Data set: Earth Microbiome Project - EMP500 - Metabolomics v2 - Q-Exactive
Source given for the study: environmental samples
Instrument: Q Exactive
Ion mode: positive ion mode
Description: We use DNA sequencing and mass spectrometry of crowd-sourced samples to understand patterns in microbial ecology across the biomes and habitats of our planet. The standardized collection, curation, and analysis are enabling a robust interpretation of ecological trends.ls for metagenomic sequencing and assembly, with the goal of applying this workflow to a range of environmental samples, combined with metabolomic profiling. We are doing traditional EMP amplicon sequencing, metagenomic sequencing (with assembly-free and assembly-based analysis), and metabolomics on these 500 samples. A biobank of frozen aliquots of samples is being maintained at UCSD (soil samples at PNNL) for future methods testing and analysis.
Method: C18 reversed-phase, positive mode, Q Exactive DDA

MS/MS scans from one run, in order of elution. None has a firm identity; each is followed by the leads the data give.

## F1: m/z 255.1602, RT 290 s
strong (>30%): 195.138 [C12H19O2+]
medium (5-30%): 57.070 [C4H9+] 109.101 [C8H13+] 139.075 [C8H11O2+] 149.132 [C11H17+] 151.148 [C11H19+] 167.144 [C11H19O+] 199.058 199.087 213.101 237.073 238.082
weak (<5%): 95.086 125.095 [C8H13O+] 137.096 191.143 [C13H19O+] 193.158 [C13H21O+] 205.105 209.132 213.056 237.093
-> Likely formula C14H22O4 ([M+H]+, ion C14H23O4+). Estimated probability 0.87.

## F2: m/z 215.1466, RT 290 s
strong (>30%): 215.146 [C12H23OS+ precursor]
medium (5-30%): 62.990 [CH3OS+] 69.070 [C5H9+] 77.006 [C2H5OS+] 81.070 [C6H9+] 83.086 [C6H11+] 91.021 [C3H7OS+] 95.086 [C7H11+] 97.101 [C7H13+] 109.101 [C8H13+] 123.117 [C9H15+] 165.164 [C12H21+]
weak (<5%): 55.055 [C4H7+] 57.070 [C4H9+] 67.055 [C5H7+] 71.086 [C5H11+] 73.011 [C3H5S+] 105.037 [C4H9OS+] 107.049 107.085 [C8H11+] 111.117 [C8H15+] 119.053 [C5H11OS+] 159.081 173.096 182.072 187.112 197.096 197.115
-> Likely formula C12H22OS ([M+H]+, ion C12H23OS+). Estimated probability 0.90.

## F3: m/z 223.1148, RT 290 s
strong (>30%): 163.058 [C10H11S+] 223.114 [C13H19OS+ precursor]
medium (5-30%): 149.042 [C9H9S+] 195.081 206.112 [C13H18S+•] 208.088
weak (<5%): 57.070 [C4H9+] 111.026 125.042 131.085 [C10H11+] 135.026 [C8H7S+] 137.042 [C8H9S+] 147.116 148.034 151.058 [C9H11S+] 153.036 [C8H9OS+] 162.050 167.053 [C9H11OS+] 172.125 173.132 [C13H17+] 177.073 [C11H13S+] 179.088 [C11H15S+] 181.067 190.078 194.073 195.116 205.102 205.159
-> Likely formula C13H18OS ([M+H]+, ion C13H19OS+). Estimated probability 0.74.

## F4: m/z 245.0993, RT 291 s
strong (>30%): 212.065 [C14H12S+•] 228.097 [C15H16S+•] 245.099 [C15H17OS+ precursor]
medium (5-30%): 194.109 [C15H14+•] 198.050 [C13H10S+•] 199.057 [C13H11S+] 213.073 [C14H13S+] 227.089 [C15H15S+]
weak (<5%): 142.078 169.101 [C13H13+] 183.117 185.042 [C12H9S+]
-> Best ion formula, uncertain: C15H17OS+. Estimated probability 0.53.

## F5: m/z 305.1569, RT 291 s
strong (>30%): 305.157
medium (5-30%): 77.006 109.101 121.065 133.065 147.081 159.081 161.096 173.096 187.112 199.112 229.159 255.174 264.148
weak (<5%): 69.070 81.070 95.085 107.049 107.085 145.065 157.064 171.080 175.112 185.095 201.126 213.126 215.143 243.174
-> Tentative formulas, best first: C18H25O2S+, score 0.71. Under C18H25O2S+: fragment formulas: 255.174 C18H23O+, 243.174 C17H23O+, 229.159 C16H21O+, 215.143 C15H19O+, 199.112 C14H15O+, 187.112 C13H15O+, 185.095 C13H13O+, 175.112 C12H15O+, 173.096 C12H13O+, 171.080 C12H11O+, 161.096 C11H13O+, 159.081 C11H11O+, 157.064 C11H9O+, 147.081 C10H11O+, 145.065 C10H9O+, 133.065 C9H9O+, 121.065 C8H9O+, 109.101 C8H13+, 107.085 C8H11+, 107.049 C7H7O+, 95.085 C7H11+, 81.070 C6H9+, 77.006 C2H5OS+, 69.070 C5H9+.

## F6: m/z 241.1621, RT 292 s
strong (>30%): 241.162 [C14H25OS+ precursor]
medium (5-30%): 95.086 [C7H11+] 109.101 [C8H13+] 191.179 [C14H23+]
weak (<5%): 55.055 67.055 [C5H7+] 77.006 [C2H5OS+] 81.070 [C6H9+] 83.086 [C6H11+] 93.070 107.086 [C8H11+] 121.101 [C9H13+] 123.117 [C9H15+] 133.065 135.117 [C10H15+] 165.164 [C12H21+] 189.163 [C14H21+] 199.075 213.091 226.098
-> Likely formula C14H24OS ([M+H]+, ion C14H25OS+). Estimated probability 0.86.

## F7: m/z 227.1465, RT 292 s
strong (>30%): 227.146 [C13H23OS+ precursor]
medium (5-30%): 81.070 [C6H9+] 95.086 [C7H11+] 109.101 [C8H13+] 121.101 [C9H13+] 177.164 [C13H21+]
weak (<5%): 62.990 [CH3OS+] 67.055 [C5H7+] 69.070 [C5H9+] 77.006 [C2H5OS+] 79.054 [C6H7+] 83.086 [C6H11+] 90.977 91.021 [C3H7OS+] 93.070 [C7H9+] 97.101 [C7H13+] 105.070 107.085 [C8H11+] 119.085 123.117 [C9H15+] 135.117 [C10H15+] 137.132 [C10H17+] 149.133 [C11H17+] 151.148 [C11H19+] 175.148 [C13H19+] 185.071 212.065 212.084
-> Likely formula C13H22OS ([M+H]+, ion C13H23OS+). Estimated probability 0.86.

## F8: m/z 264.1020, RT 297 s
strong (>30%): 264.102 [C17H14NO2+ precursor]
weak (<5%): 153.972 223.112 235.063 [C15H9NO2+•] 236.070 [C15H10NO2+] 236.108 [C16H14NO+] 246.091 [C17H12NO+] 249.080 [C16H11NO2+•]
-> Likely formula C17H13NO2 ([M+H]+, ion C17H14NO2+). Estimated probability 0.82.

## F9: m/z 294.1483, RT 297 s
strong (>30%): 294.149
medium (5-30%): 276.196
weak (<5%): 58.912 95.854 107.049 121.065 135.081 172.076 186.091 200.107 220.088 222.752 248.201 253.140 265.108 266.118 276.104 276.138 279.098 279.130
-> Precursor loses H2O to 276.138, C2H4 to 266.118. Fragments with one fitting formula: 135.081 C9H11O+, 121.065 C8H9O+, 107.049 C7H7O+.

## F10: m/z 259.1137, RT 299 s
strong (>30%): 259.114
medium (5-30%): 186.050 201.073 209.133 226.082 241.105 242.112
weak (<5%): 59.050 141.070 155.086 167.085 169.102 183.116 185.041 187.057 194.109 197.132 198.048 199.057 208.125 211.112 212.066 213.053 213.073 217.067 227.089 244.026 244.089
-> Fragments with one fitting formula: 155.086 C12H11+, 141.070 C11H9+, 59.050 C3H7O+.

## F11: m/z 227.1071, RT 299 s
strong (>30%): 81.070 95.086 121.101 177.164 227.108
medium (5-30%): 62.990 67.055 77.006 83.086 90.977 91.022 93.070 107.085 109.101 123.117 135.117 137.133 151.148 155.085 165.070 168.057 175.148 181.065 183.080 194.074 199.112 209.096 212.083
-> Best ion formula, uncertain: C15H15O2+.

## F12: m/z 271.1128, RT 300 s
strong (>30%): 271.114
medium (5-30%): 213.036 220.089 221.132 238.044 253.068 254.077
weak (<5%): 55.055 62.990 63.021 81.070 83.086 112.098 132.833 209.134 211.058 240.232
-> The ion is C15H20NaOS+. Another ion of the same compound would help confirm this.

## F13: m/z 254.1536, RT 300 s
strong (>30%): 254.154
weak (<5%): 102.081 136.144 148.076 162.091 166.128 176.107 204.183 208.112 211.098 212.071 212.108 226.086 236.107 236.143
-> Precursor loses H2O to 236.143, C2H6O to 208.112, C6H6 to 176.107.

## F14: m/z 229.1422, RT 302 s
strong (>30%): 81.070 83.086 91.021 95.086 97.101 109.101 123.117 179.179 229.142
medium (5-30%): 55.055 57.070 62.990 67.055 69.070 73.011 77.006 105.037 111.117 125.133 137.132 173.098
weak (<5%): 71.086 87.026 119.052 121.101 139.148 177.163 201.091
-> Fragments with one fitting formula: 137.132 C10H17+, 125.133 C9H17+, 123.117 C9H15+, 111.117 C8H15+, 109.101 C8H13+, 97.101 C7H13+, 95.086 C7H11+, 83.086 C6H11+, 81.070 C6H9+, 69.070 C5H9+, 67.055 C5H7+, 57.070 C4H9+, 55.055 C4H7+.

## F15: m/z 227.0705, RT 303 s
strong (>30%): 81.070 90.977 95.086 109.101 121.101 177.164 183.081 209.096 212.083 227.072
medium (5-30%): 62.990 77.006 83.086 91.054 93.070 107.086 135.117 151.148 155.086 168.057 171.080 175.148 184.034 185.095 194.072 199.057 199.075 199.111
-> Likely formula C14H10O3 ([M+H]+, ion C14H11O3+).

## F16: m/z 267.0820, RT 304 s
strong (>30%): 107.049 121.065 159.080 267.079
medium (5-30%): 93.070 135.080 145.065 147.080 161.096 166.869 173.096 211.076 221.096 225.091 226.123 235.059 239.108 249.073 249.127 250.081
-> Fragments with one fitting formula: 135.080 C9H11O+, 121.065 C8H9O+, 107.049 C7H7O+, 93.070 C7H9+.

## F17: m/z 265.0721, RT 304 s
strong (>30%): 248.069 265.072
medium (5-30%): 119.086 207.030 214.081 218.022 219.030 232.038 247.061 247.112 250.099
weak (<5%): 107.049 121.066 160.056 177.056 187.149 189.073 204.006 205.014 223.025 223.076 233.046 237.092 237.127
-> Precursor loses H2O to 247.061, CH4O to 233.046, C2H6O to 219.030. Tentative formulas, best first: C14H17OS2+, score 0.62. Under C14H17OS2+: fragment formulas: 247.061 C14H15S2+, 233.046 C13H13S2+, 223.025 C11H11OS2+, 219.030 C12H11S2+, 207.030 C11H11S2+, 205.014 C11H9S2+, 189.073 C12H13S+, 121.066 C8H9O+, 119.086 C9H11+, 107.049 C7H7O+.

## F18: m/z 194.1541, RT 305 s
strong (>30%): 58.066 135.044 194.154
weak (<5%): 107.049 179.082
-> Best ion formula, uncertain: C12H20NO+. Another ion of the same compound would help confirm this.

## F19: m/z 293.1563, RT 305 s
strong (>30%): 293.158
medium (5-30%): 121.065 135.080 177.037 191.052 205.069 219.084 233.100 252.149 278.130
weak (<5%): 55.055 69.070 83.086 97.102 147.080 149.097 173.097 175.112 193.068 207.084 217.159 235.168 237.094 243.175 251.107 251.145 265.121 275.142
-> Precursor loses C2H2O to 251.145, C4H8 to 237.094. Fragments with one fitting formula: 135.080 C9H11O+, 121.065 C8H9O+, 97.102 C7H13+, 83.086 C6H11+, 69.070 C5H9+, 55.055 C4H7+.
